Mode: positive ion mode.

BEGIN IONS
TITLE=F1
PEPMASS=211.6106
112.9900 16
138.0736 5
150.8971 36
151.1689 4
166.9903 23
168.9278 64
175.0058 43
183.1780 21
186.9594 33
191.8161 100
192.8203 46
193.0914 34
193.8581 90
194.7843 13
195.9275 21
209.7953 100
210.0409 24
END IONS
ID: Reads as inorganic or metal-containing ion. Retention time: 1.6 min.

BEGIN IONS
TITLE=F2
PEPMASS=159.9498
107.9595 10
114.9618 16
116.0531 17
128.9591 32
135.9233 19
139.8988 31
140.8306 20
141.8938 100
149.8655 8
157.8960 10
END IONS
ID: Reads as inorganic or metal-containing ion. Retention time: 2.5 min.

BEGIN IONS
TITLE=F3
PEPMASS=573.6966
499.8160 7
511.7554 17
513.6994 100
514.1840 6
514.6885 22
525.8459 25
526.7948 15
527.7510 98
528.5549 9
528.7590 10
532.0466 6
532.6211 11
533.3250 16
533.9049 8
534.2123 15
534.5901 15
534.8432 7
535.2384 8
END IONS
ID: Reads as inorganic or metal-containing ion. Retention time: 18.7 min.

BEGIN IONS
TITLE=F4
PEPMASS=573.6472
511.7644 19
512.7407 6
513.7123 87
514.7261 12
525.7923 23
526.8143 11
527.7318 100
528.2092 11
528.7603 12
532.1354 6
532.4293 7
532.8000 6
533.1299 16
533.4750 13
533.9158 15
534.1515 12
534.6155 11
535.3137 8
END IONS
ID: Reads as inorganic or metal-containing ion. Retention time: 18.8 min.

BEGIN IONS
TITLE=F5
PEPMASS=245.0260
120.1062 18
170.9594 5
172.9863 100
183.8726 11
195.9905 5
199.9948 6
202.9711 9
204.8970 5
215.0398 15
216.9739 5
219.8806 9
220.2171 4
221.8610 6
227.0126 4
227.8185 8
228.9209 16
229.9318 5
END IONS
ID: Reads as inorganic or metal-containing ion. Retention time: 18.9 min.

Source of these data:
Source: Fungi
MS platform: amaZon X
Preparation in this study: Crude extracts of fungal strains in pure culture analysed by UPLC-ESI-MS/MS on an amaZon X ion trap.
Sample metadata: material: crude extract of pure fungal culture; setting: root endosphere isolate; method: UPLC-ESI-MS/MS, amaZon X
Title: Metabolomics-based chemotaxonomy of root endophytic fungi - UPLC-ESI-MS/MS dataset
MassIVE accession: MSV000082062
